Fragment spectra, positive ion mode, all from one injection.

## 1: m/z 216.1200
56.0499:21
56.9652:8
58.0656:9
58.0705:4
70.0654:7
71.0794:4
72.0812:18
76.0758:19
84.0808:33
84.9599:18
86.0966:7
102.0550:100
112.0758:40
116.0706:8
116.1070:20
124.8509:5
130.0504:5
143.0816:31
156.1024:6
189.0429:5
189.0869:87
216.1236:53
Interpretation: By mass alone: 143.0816 C6H11N2O2+, 116.1070 C6H14NO+, 86.0966 C5H12N+, 76.0758 C3H10NO+, 72.0812 C4H10N+, 58.0656 C3H8N+. No confident formula. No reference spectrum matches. Retention 0.5 min.

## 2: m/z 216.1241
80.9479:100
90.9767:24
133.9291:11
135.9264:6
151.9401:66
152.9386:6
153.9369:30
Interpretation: Likely inorganic or metal-containing ion. This scan alone may not settle the call. Estimated probability 0.78. Retention 8.2 min.

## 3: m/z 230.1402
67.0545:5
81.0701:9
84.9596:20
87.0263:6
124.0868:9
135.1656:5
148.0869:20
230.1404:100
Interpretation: By mass alone: 148.0869 C8H10N3+, 124.0868 C6H10N3+, 81.0701 C6H9+, 67.0545 C5H7+. No confident formula. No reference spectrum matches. Retention 4.3 min.

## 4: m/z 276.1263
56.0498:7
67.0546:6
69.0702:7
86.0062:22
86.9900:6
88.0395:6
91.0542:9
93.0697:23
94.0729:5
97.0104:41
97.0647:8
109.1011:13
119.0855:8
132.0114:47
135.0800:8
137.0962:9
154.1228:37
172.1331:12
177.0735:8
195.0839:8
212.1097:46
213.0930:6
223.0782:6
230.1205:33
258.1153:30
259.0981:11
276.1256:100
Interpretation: [M+H]+ of C12H21NO4S; best candidate, uncertain: 2-(7-carboxyheptyl)-1,3-thiazolidine-4-carboxylic acid, O=C(O)CCCCCCCC1NC(C(=O)O)CS1. Estimated probability 0.67. Retention 2.8 min.
Assigned peaks: m/z 276.1256 C12H22NO4S+ precursor | m/z 258.1153 C12H20NO3S+ (H2O lost) | m/z 230.1205 C11H20NO2S+ (CH2O2 lost) | m/z 223.0782 C12H15O2S+ (2 H2O + NH3 lost) | m/z 212.1097 C11H18NOS+ (CH2O2 + H2O lost) | m/z 195.0839 C11H15OS+ (CH7NO3 lost) | m/z 177.0735 C11H13S+ (CH9NO4 lost) | m/z 172.1331 C9H18NO2+ | m/z 154.1228 C9H16NO+ | m/z 137.0962 C9H13O+ | m/z 135.0800 C9H11O+ | m/z 132.0114 C4H6NO2S+ | m/z 119.0855 C9H11+ | m/z 109.1011 C8H13+ | m/z 97.0647 C6H9O+ | m/z 97.0104 C5H5S+ | m/z 93.0697 C7H9+ | m/z 91.0542 C7H7+ | m/z 88.0395 C3H6NO2+ | m/z 86.9900 C3H3OS+ | m/z 86.0062 C3H4NS+ | m/z 69.0702 C5H9+ | m/z 67.0546 C5H7+ | m/z 56.0498 C3H6N+
Candidates for C12H21NO4S [M+H]+, with the chance of each: 2-(7-carboxyheptyl)-1,3-thiazolidine-4-carboxylic acid, O=C(O)CCCCCCCC1NC(C(=O)O)CS1 (0.67) | not listed (0.33)

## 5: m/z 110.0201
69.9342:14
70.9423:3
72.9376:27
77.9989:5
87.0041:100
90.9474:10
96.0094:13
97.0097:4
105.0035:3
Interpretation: Reads as magnesium adduct ion (MgC2H4N3O+). This scan alone may not settle the call. Estimated probability 0.90. Retention 12.5 min.

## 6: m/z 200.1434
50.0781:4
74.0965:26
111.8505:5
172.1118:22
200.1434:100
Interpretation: Ion C14H18N+, likely [M+H]+ of C14H17N; structure open. Estimated probability 0.76. Retention 5.6 min.
Assigned peaks: m/z 200.1434 C14H18N+ precursor | m/z 172.1118 C12H14N+ (C2H4 lost) | m/z 74.0965 C4H12N+

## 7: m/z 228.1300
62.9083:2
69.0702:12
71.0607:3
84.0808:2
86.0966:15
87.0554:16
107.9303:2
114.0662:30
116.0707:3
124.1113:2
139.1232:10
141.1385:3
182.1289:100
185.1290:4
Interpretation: By mass alone: 87.0554 C3H7N2O+. No confident formula. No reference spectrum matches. Retention 0.6 min.

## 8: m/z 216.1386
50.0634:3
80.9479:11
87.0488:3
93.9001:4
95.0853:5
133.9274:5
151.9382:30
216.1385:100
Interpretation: Likely inorganic or metal-containing ion. This scan alone may not settle the call. Estimated probability 0.78. Retention 5.2 min.

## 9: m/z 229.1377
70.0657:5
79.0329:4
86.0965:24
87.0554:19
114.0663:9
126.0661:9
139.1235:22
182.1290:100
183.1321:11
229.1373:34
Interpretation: Ion C10H18N3O3+, likely [M+H]+ of C10H17N3O3; structure open. What was isolated is the M+1 isotope of that ion. Estimated probability 0.86. Retention 0.7 min.

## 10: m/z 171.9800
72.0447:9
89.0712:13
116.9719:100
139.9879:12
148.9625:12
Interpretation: No confident formula. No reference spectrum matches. Retention 9.8 min.

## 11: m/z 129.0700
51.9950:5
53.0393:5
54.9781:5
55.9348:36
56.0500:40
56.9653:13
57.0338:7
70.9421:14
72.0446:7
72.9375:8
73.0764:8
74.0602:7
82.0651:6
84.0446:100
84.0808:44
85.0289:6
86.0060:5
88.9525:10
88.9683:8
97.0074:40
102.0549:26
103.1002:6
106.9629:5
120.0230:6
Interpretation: No confident formula. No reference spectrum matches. Retention 0.7 min.

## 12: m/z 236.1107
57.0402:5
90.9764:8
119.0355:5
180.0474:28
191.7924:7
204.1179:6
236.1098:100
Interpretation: Losses from the precursor: C4H8 to 180.0474. Tentative formulas, best first: C13H18NOS+ (score 0.11, explains 30%). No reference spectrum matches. Retention 5.7 min.

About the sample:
Species: Mus musculus
Acquired on: Q Exactive
Strain: C57BL/6N
Treatment: vehicle (borate-buffered saline)
Setting: chronic disruption of rhythms
Latitude and longitude as deposited: 40.10 N, 107.25 W
Material: blood plasma
Method: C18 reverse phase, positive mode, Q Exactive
Time: day 64
Social defeat: yes
Project: ONR Primary - plasma
MassIVE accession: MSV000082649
